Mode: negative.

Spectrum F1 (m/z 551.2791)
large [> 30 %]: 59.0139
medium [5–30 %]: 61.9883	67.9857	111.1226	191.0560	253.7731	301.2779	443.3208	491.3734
Tentative formulas, best first: C28H43N2O7S- 0.10. By mass alone: 59.0139 C2H3O2-. Energy setting: 27.5.

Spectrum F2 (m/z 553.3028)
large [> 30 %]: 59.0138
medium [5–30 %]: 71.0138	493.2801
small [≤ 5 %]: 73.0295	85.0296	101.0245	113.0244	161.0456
Ion formula probably C29H45O10-. (p = 0.51). Energy setting: 27.5.
Peaks:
  493.2801 C27H41O8- (C2H4O2 lost)
  71.0138 C3H3O2-
  59.0138 C2H3O2-

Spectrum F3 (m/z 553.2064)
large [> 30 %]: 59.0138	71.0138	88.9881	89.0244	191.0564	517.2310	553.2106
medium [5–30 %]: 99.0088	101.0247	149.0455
Losses from the precursor: HCl to 517.2310. By mass alone: 149.0455 C5H9O5-, 101.0247 C4H5O3-, 99.0088 C4H3O3-, 89.0244 C3H5O3-, 71.0138 C3H3O2-, 59.0138 C2H3O2-. Energy setting: 27.5.

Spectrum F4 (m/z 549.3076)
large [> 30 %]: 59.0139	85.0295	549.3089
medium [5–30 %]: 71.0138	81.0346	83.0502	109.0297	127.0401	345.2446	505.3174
Tentative formulas, best first: C30H45O9- 0.58. Top candidate: [M-H]- of C30H46O9. Under C30H45O9-: fragments: 505.3174 C29H45O7-, 345.2446 C22H33O3-, 127.0401 C6H7O3-, 109.0297 C6H5O2-, 85.0295 C4H5O2-, 83.0502 C5H7O-, 81.0346 C5H5O-, 71.0138 C3H3O2-, 59.0139 C2H3O2-. Losses from the precursor: CO2 to 505.3174. Energy setting: 27.5.

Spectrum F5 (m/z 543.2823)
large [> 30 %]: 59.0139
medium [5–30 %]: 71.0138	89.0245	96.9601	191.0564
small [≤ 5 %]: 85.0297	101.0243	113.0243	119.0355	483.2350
Ion formula probably C27H43O11-. (p = 0.51). Energy setting: 27.5.
Peaks:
  191.0564 C7H11O6-
  89.0245 C3H5O3-
  71.0138 C3H3O2-
  59.0139 C2H3O2-

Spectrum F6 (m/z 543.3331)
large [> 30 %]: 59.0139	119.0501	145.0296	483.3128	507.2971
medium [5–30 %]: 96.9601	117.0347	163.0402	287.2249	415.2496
Ion formula probably C32H47O7-. (p = 0.83). Energy setting: 27.5.
Peaks:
  483.3128 C30H43O5- (C2H4O2 lost)
  415.2496 C25H35O5- (C7H12O2 lost)
  163.0402 C9H7O3-
  145.0296 C9H5O2-
  119.0501 C8H7O-
  117.0347 C8H5O-
  59.0139 C2H3O2-

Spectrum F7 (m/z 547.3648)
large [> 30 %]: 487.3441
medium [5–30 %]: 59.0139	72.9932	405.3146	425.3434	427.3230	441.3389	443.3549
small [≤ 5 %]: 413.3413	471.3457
[M+CH3COO]- of C30H48O5; a weak lead is euscaphic acid, CC1CCC2(C(=O)O)CCC3(C)C(=CCC4C5(C)CC(O)C(O)C(C)(C)C5CCC43C)C2C1(C)O or something close to it. (p = 0.56). Energy setting: 27.5.
Peaks:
  487.3441 C30H47O5- (C2H4O2 lost)
  443.3549 C29H47O3- (C3H4O4 lost)
  441.3389 C29H45O3- (C3H6O4 lost)
  427.3230 C28H43O3- (C4H8O4 lost)
  425.3434 C29H45O2- (C3H6O5 lost)
  72.9932 C2HO3-
  59.0139 C2H3O2-
Ranked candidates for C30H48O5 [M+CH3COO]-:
  euscaphic acid, CC1CCC2(C(=O)O)CCC3(C)C(=CCC4C5(C)CC(O)C(O)C(C)(C)C5CCC43C)C2C1(C)O (33%)
  uncaric acid, CC1CCC2(C(=O)O)CCC3(C)C(=CCC4C5(C)CCC(O)C(C)(C)C5C(O)CC43C)C2C1(C)O (9%)
  not listed (58%)

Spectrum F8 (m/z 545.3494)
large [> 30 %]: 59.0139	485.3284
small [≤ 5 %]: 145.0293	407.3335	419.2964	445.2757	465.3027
Ion formula probably C32H49O7-. (p = 0.51). Energy setting: 27.5.
Peaks:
  485.3284 C30H45O5- (C2H4O2 lost)
  59.0139 C2H3O2-

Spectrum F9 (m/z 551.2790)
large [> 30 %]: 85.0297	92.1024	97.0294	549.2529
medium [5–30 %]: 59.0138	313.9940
By mass alone: 97.0294 C5H5O2-, 85.0297 C4H5O2-, 59.0138 C2H3O2-. Energy setting: 27.5.

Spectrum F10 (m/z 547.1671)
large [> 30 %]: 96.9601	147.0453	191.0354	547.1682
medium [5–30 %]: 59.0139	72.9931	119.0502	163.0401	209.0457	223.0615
Losses from the precursor: C12H20O10 to 223.0615. By mass alone: 72.9931 C2HO3-, 59.0139 C2H3O2-. Energy setting: 27.5.

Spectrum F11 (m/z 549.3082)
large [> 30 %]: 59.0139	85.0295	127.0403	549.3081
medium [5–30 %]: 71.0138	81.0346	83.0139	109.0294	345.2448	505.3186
Tentative formulas, best first: C31H41N4O5- 0.28; C30H45O9- 0.12. Losses from the precursor: CO2 to 505.3186. By mass alone: 127.0403 C6H7O3-, 109.0294 C6H5O2-, 85.0295 C4H5O2-, 83.0139 C4H3O2-, 81.0346 C5H5O-, 71.0138 C3H3O2-, 59.0139 C2H3O2-. Energy setting: 27.5.

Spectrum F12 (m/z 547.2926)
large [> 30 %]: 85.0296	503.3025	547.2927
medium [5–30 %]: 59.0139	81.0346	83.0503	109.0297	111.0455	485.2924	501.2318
Tentative formulas, best first: C30H43O9- 0.64; C31H39N4O5- 0.31. Under C30H43O9-: main product ions: 503.3025 C29H43O7-, 485.2924 C29H41O6-, 111.0455 C6H7O2-, 109.0297 C6H5O2-, 85.0296 C4H5O2-, 83.0503 C5H7O-, 81.0346 C5H5O-, 59.0139 C2H3O2-. Losses from the precursor: CO2 to 503.3025. Energy setting: 27.5.

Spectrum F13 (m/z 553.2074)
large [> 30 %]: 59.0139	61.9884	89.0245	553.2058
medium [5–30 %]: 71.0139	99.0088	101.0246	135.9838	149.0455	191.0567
Ion formula probably C24H38ClO12-. (p = 0.77). Energy setting: 27.5.
Peaks:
  553.2058 precursor
  191.0567 C7H11O6-
  149.0455 C5H9O5-
  101.0246 C4H5O3-
  99.0088 C4H3O3-
  89.0245 C3H5O3-
  71.0139 C3H3O2-
  59.0139 C2H3O2-

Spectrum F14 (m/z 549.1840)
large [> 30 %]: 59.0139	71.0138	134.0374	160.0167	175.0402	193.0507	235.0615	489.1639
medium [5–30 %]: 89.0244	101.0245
Losses from the precursor: C2H4O2 to 489.1639. By mass alone: 101.0245 C4H5O3-, 89.0244 C3H5O3-, 71.0138 C3H3O2-, 59.0139 C2H3O2-. Energy setting: 27.5.

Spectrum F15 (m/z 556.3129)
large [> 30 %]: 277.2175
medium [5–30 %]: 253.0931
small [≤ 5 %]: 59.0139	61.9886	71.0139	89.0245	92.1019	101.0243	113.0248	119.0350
Tentative formulas, best first: C28H46NO10- 0.87; C29H50NO5S2- 0.10. Under C28H46NO10-: assigned ions: 277.2175 C18H29O2-, 253.0931 C9H17O8-, 59.0139 C2H3O2-. Energy setting: 27.5.

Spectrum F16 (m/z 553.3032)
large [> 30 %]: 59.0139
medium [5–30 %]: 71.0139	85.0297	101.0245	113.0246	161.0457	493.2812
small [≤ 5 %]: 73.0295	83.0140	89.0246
Ion formula probably C29H45O10-. (p = 0.51). Energy setting: 27.5.
Peaks:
  493.2812 C27H41O8- (C2H4O2 lost)
  161.0457 C6H9O5-
  113.0246 C5H5O3-
  101.0245 C4H5O3-
  85.0297 C4H5O2-
  71.0139 C3H3O2-
  59.0139 C2H3O2-

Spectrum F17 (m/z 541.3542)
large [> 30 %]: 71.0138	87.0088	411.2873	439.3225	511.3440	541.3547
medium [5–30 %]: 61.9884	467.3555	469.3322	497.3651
Losses from the precursor: CH2O to 511.3440, CO2 to 497.3651, C2H2O3 to 467.3555. By mass alone: 87.0088 C3H3O3-, 71.0138 C3H3O2-. Energy setting: 27.5.

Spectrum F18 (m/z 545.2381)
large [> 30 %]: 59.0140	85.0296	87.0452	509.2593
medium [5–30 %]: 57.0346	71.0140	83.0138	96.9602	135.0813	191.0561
By mass alone: 135.0813 C9H11O-, 87.0452 C4H7O2-, 85.0296 C4H5O2-, 83.0138 C4H3O2-, 71.0140 C3H3O2-, 59.0140 C2H3O2-, 57.0346 C3H5O-. Energy setting: 27.5.

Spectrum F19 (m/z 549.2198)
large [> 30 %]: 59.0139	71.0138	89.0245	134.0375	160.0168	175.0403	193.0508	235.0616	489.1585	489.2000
Tentative formulas, best first: C25H33N4O10- 0.22. Losses from the precursor: C2H4O2 to 489.2000. By mass alone: 89.0245 C3H5O3-, 71.0138 C3H3O2-, 59.0139 C2H3O2-. Energy setting: 27.5.

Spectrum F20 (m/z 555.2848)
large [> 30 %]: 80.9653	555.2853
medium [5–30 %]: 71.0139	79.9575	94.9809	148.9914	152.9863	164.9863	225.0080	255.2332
A weak lead: SQMG 16:0, C25H48O11S, [M-H]-. (p = 0.62). Energy setting: 27.5.
Peaks:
  555.2853 precursor
  255.2332 C16H31O2-
  225.0080 C6H9O7S-
  164.9863 C4H5O5S-
  152.9863 C3H5O5S-
  148.9914 C4H5O4S-
  94.9809 CH3O3S-
  80.9653 HO3S-
  71.0139 C3H3O2-

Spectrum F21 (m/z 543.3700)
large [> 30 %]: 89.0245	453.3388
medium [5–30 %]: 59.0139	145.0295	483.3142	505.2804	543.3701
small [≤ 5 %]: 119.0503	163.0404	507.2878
By mass alone: 89.0245 C3H5O3-, 59.0139 C2H3O2-. Energy setting: 27.5.

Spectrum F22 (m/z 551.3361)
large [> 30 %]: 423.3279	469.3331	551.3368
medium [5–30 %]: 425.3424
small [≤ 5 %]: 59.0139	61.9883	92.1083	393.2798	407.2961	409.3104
Tentative formulas, best first: C34H47O6- 0.33. Energy setting: 27.5.

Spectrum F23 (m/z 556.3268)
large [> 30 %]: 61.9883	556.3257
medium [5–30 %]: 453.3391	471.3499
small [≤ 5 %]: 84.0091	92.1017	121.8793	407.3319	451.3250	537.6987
Tentative formulas, best first: C32H46NO7- 0.36. Energy setting: 27.5.

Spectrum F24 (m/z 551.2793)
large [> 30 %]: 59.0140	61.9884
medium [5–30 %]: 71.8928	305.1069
Ion formula probably C31H40ClN4O3-. (p = 0.54). Energy setting: 27.5.
Peaks:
  305.1069 C16H18ClN2O2-
  59.0140 C2H3O2-

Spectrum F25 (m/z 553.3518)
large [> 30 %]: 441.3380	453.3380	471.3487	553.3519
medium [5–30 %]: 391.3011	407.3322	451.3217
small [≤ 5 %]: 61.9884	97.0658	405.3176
Tentative formulas, best first: C34H49O6- 0.24. Energy setting: 27.5.

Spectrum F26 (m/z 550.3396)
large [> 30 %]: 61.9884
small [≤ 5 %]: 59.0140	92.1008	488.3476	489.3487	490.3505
Ion formula probably C30H48NO8-. (p = 0.81). Energy setting: 27.5.
Peaks:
  59.0140 C2H3O2-

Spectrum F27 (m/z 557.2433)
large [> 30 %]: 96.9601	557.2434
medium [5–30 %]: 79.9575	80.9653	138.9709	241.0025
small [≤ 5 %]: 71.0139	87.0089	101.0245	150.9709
Tentative formulas, best first: C27H41O10S- 0.41. Energy setting: 27.5.

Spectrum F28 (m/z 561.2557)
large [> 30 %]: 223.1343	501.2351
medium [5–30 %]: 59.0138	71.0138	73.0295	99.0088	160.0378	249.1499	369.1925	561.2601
Ion formula probably C26H41O13-. (p = 0.60). Energy setting: 27.5.
Peaks:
  561.2601 precursor
  501.2351 C24H37O11- (C2H4O2 lost)
  369.1925 C19H29O7- (C7H12O6 lost)
  249.1499 C15H21O3-
  223.1343 C13H19O3-
  99.0088 C4H3O3-
  73.0295 C3H5O2-
  71.0138 C3H3O2-
  59.0138 C2H3O2-

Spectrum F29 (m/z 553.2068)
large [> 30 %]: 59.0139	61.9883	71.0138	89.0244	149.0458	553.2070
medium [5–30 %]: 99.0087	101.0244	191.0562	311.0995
Ion formula probably C24H38ClO12-. (p = 0.77). Energy setting: 27.5.
Peaks:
  553.2070 precursor
  311.0995 C11H19O10-
  191.0562 C7H11O6-
  149.0458 C5H9O5-
  101.0244 C4H5O3-
  99.0087 C4H3O3-
  89.0244 C3H5O3-
  71.0138 C3H3O2-
  59.0139 C2H3O2-

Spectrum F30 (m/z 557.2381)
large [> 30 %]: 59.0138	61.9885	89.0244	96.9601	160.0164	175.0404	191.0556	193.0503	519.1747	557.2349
By mass alone: 89.0244 C3H5O3-, 59.0138 C2H3O2-. Energy setting: 27.5.

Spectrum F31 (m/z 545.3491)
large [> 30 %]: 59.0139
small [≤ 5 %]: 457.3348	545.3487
Ion formula probably C32H49O7-. (p = 0.52). Energy setting: 27.5.
Peaks:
  545.3487 precursor
  59.0139 C2H3O2-

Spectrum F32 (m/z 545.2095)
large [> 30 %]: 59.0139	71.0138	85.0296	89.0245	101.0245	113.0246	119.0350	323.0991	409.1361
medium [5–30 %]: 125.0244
By mass alone: 125.0244 C6H5O3-, 119.0350 C4H7O4-, 113.0246 C5H5O3-, 101.0245 C4H5O3-, 89.0245 C3H5O3-, 85.0296 C4H5O2-, 71.0138 C3H3O2-, 59.0139 C2H3O2-. Energy setting: 27.5.

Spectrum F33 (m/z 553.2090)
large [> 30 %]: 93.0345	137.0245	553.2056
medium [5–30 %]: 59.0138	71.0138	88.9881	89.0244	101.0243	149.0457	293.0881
Tentative formulas, best first: C30H33O10- 0.29. By mass alone: 149.0457 C5H9O5-, 101.0243 C4H5O3-, 93.0345 C6H5O-, 89.0244 C3H5O3-, 71.0138 C3H3O2-, 59.0138 C2H3O2-. Energy setting: 27.5.

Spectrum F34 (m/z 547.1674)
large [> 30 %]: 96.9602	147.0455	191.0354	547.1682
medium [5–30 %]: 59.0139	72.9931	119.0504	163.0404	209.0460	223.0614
Losses from the precursor: C12H20O10 to 223.0614. By mass alone: 72.9931 C2HO3-, 59.0139 C2H3O2-. Energy setting: 27.5.

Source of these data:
Source given for the study: Crataegus pinnatifida
Instrument: Q Exactive
Study: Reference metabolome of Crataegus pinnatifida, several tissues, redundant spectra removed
